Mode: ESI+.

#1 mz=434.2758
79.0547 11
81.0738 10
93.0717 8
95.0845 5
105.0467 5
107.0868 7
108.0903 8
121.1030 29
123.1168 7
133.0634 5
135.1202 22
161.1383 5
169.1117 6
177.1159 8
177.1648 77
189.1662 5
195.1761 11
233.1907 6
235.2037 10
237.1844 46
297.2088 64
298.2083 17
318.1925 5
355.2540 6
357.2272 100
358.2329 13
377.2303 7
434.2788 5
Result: Ion formula C21H40NO8+; adduct and structure open. A better scan would help confirm this. Estimated probability 0.94. RT = 5.7 min.
Annotated peaks: 79.0547 = C6H7+; 95.0845 = C7H11+; 123.1168 = C9H15+; 233.1907 = C16H25O+; 235.2037 = C16H27O+ loss of C5H13NO7; 237.1844 = C15H25O2+ loss of C6H15NO6; 297.2088 = C20H27NO+•; 357.2272 = C19H33O6+ loss of C2H7NO2; 434.2788 = precursor

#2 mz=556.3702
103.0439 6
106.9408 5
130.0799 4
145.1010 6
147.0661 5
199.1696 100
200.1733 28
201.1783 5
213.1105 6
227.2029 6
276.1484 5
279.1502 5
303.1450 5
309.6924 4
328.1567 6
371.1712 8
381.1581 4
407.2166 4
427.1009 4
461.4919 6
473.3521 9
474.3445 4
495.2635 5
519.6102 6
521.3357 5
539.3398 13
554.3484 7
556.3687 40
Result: [M+NH4]+ of C26H50O11; best candidate, uncertain: CCCCCCCCCC(=O)OCCOCCOCCOCCOCCOCCOCCOCC(=O)O. A better scan would help confirm this. Estimated probability 0.57. RT = 5.7 min.
Ranked candidates for C26H50O11 [M+NH4]+: CCCCCCCCCC(=O)OCCOCCOCCOCCOCCOCCOCCOCC(=O)O (0.57); none of these (0.43)
Annotated peaks: 145.1010 = C11H13+; 199.1696 = C12H23O2+; 213.1105 = C11H17O4+; 303.1450 = C14H23O7+; 474.3445 = C25H48NO7+ loss of CH6O4; 539.3398 = C26H51O11+ loss of NH3; 556.3687 = precursor

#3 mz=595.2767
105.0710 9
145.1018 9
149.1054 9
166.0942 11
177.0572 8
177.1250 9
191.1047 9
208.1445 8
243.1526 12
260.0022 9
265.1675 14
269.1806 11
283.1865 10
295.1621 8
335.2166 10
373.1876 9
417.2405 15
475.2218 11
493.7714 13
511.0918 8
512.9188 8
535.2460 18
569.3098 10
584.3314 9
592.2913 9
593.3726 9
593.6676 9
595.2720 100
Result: Tentative composition C30H43O12+. A better scan would help confirm this. RT = 5.5 min

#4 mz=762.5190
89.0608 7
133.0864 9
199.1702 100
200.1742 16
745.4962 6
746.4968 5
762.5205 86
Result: Tentative composition C36H76NO15+. Another ion of the same compound would help confirm this. RT = 5.6 min

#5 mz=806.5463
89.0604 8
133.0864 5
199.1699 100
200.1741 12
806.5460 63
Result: Likely CCCCCCCCCC(=O)OCCOCCOCCOCCOCCOCCOCCOCCOCCOCCOCCOCCOCCOCCO (C38H76O16, [M+NH4]+). Likely class: Fatty Acyls. Estimated probability 0.72. RT = 5.6 min.
Ranked candidates for C38H76O16 [M+NH4]+: CCCCCCCCCC(=O)OCCOCCOCCOCCOCCOCCOCCOCCOCCOCCOCCOCCOCCOCCO (0.72); none of these (0.28)
Annotated peaks: 89.0604 = C4H9O2+; 199.1699 = C12H23O2+; 806.5460 = precursor

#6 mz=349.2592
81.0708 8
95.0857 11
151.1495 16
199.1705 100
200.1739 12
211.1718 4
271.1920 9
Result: Tentative composition C18H37O6+. A better scan would help confirm this. RT = 5.6 min

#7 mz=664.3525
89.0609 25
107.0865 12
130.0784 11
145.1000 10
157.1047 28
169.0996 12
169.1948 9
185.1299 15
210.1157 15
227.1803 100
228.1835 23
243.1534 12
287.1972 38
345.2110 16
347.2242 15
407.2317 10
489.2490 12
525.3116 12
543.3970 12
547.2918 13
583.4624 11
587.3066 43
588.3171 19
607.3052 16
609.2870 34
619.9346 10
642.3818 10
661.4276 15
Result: Tentative composition C31H54NO14+. Another ion of the same compound would help confirm this. RT = 5.8 min

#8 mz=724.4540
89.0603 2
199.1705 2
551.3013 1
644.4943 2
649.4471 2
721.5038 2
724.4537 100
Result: Tentative composition C34H68NaO14+. What was isolated is the M+1 isotope of that ion. Estimated probability 0.58. RT = 5.6 min

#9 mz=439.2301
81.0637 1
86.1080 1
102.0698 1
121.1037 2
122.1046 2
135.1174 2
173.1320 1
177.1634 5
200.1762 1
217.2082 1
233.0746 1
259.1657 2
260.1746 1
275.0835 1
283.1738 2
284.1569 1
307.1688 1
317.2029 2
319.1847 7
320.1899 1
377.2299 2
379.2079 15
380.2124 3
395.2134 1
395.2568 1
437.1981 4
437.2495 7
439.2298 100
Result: Tentative composition C21H36NaO8+. A better scan would help confirm this. Estimated probability 0.82. RT = 5.7 min.
Annotated peaks: 135.1174 = C10H15+; 173.1320 = C13H17+; 177.1634 = C13H21+; 259.1657 = C15H24NaO2+ loss of C6H12O6; 283.1738 = C12H27O7+ loss of C9H9NaO; 377.2299 = C20H34NaO5+ loss of CH2O3; 379.2079 = C19H32NaO6+ loss of C2H4O2; 439.2298 = precursor

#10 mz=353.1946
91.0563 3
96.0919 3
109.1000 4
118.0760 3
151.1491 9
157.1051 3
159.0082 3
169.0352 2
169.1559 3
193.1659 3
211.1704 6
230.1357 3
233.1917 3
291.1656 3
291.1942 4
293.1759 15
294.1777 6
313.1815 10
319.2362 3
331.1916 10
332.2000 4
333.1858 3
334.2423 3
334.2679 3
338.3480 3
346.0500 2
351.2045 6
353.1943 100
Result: Tentative composition C17H30NaO6+. A better scan would help confirm this. RT = 5.6 min

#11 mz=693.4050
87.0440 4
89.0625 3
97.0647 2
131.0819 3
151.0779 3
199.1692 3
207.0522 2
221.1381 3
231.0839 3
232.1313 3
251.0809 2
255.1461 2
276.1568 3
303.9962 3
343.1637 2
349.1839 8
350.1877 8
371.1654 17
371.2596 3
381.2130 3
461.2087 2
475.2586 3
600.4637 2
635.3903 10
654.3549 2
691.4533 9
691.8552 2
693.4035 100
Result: Tentative composition C32H62NaO14+. Another ion of the same compound would help confirm this. Estimated probability 0.64. RT = 5.7 min.
Annotated peaks: 87.0440 = C4H7O2+; 97.0647 = C6H9O+; 199.1692 = C12H23O2+; 221.1381 = C10H21O5+; 231.0839 = C8H16NaO6+; 350.1877 = C23H26O3+•; 371.2596 = C24H35O3+; 381.2130 = C17H33O9+; 693.4035 = precursor

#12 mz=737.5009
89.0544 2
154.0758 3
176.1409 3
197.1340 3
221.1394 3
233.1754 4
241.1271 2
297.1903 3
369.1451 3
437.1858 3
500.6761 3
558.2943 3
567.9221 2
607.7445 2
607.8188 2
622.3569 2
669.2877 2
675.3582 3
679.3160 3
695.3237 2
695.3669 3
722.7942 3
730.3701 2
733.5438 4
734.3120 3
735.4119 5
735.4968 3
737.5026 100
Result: Ion formula C36H74NaO13+; adduct and structure open. Another ion of the same compound would help confirm this. RT = 5.6 min

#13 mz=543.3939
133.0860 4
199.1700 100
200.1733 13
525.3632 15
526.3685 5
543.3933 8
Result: [2M+H]+ of C18H25NO; a weak lead is 2-Nonylquinolin-4(1h)-One, CCCCCCCCCc1cc(=O)c2ccccc2[nH]1 or something close to it. Another ion of the same compound would help confirm this. Estimated probability 0.52. RT = 5.6 min.
Annotated peaks: 199.1700 = C12H23O2+; 543.3933 = precursor

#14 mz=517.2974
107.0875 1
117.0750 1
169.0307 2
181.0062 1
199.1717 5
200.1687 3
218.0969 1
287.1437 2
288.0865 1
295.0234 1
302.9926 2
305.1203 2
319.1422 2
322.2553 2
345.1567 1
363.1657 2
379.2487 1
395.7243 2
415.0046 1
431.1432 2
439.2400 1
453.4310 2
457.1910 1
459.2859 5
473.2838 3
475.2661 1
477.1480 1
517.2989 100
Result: Ion formula C24H46NaO10+; adduct and structure open. Another ion of the same compound would help confirm this. RT = 5.6 min

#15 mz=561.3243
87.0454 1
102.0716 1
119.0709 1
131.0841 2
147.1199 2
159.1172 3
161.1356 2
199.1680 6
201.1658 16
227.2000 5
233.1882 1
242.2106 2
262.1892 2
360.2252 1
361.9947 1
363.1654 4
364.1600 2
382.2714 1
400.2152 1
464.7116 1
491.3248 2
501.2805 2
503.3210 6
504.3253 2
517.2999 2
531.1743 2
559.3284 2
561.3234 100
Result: Ion formula C26H50NaO11+; adduct and structure open. A better scan would help confirm this. RT = 5.6 min

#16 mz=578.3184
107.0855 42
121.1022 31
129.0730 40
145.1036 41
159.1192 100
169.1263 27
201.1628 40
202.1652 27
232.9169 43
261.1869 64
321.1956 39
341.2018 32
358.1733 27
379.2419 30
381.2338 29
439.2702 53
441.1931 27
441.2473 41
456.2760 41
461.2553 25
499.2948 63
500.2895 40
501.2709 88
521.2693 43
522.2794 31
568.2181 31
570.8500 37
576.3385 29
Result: Tentative composition C27H48NO12+. A better scan would help confirm this. RT = 5.5 min

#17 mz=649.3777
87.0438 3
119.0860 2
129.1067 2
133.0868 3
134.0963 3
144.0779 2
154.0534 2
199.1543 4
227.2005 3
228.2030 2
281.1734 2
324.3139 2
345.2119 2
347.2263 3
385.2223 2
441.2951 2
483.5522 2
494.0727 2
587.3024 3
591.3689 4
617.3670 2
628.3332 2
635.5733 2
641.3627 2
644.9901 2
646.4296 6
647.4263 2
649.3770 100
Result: Tentative composition C30H58NaO13+. A better scan would help confirm this. RT = 5.7 min

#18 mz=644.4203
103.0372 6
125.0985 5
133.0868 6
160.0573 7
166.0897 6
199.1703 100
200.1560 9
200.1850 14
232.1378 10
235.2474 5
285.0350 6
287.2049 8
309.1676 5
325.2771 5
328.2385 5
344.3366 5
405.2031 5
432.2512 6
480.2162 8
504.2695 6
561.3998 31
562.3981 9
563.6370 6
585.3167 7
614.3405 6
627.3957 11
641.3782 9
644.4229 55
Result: Tentative composition C30H62NO13+. RT = 5.7 min

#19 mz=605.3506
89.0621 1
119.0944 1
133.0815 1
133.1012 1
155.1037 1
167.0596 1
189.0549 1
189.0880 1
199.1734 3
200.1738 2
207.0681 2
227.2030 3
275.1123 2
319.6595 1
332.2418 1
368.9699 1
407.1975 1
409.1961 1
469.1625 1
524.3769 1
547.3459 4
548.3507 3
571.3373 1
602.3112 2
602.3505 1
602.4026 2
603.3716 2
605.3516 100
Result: Ion formula C28H54NaO12+; adduct and structure open. A better scan would help confirm this. RT = 5.7 min

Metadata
Organism: Homo sapiens
Mass spectrometer: maXis impact HD
Method: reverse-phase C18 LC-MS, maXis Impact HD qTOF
Material: stool (fecal swab)
Extract: 90% ethanol-water
Data set: American Gut Phase 1 - Metabolomics
Tags: human, stool, fecal, metabolome
